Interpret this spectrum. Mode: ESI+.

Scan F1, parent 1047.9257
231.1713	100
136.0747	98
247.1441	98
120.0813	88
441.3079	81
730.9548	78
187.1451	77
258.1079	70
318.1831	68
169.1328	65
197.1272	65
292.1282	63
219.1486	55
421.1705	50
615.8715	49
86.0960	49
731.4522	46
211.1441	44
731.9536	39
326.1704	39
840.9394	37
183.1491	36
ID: By mass alone: 86.0960 C5H12N+. Commonly read as 86.0960 (leucine or isoleucine immonium), though other structures fit. No formula scored well. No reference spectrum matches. Observed at 5.8 min.

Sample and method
Source given for the study: food fermentation metagenome
Instrument: maXis
Preparation in this study: Standard ethanol extraction; C18 reversed-phase UHPLC on a Bruker maXis Impact, positive polarity LC-MS/MS.
Food category: Cheese_cow_soft_not_bloomy
Method: C18 RP-UHPLC, positive, maXis Impact
Extract: ethanol
Material: washed cheese
Title: GFOP - Food - Plate7 cheese
Tags: Global FoodOmics Food cheese untargeted
Repository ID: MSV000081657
